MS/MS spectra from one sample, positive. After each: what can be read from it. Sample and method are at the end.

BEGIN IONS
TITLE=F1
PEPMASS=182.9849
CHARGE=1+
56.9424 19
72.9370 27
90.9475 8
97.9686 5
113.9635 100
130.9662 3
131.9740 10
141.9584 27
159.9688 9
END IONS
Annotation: Likely inorganic or metal-containing ion. Estimated probability 0.80. It comes off at 409 s.

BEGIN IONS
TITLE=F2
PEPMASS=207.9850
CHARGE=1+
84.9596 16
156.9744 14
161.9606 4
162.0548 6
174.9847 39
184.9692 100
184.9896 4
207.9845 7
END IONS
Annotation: Likely inorganic or metal-containing ion. A better scan would help confirm this. Estimated probability 0.78. It comes off at 408 s.

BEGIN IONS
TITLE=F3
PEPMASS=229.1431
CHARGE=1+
55.0545 12 C4H7+ (C8H14O4 lost)
57.0337 21 C3H5O+ (C9H16O3 lost)
57.0701 13 C4H9+ (C8H12O4 lost)
67.0543 100 C5H7+ (C7H14O4 lost)
69.0697 6 C5H9+ (C7H12O4 lost)
71.0489 6 C4H7O+ (C8H14O3 lost)
79.0539 6 C6H7+ (C6H14O4 lost)
81.0697 21 C6H9+ (C6H12O4 lost)
83.0853 10 C6H11+ (C6H10O4 lost)
85.0644 7 C5H9O+ (C7H12O3 lost)
91.0542 9 C7H7+ (C5H14O4 lost)
93.0694 8 C7H9+ (C5H12O4 lost)
95.0852 14 C7H11+ (C5H10O4 lost)
109.1010 96 C8H13+ (C4H8O4 lost)
116.9656 7
119.0851 10 C9H11+ (C3H10O4 lost)
142.9814 8
154.9813 19
155.1064 24 C9H15O2+ (C3H6O2 lost)
168.9969 9
172.9238 9
173.1170 19 C9H17O3+ (C3H4O lost)
182.9074 6
190.9333 9
199.0076 10
200.9185 23
211.0076 6
229.1425 68 precursor
END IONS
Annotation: Ion C12H21O4+, likely [M+H]+ of C12H20O4; structure open. Estimated probability 0.76. It comes off at 409 s.

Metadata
MS platform: Q Exactive
Preparation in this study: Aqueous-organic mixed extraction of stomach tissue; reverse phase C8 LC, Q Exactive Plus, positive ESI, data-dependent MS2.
Run details: run type: pooled QC; method: C8 reverse phase, positive ESI, Q Exactive Plus, ddMS2
Study: Mice GIMap Stomach Positive
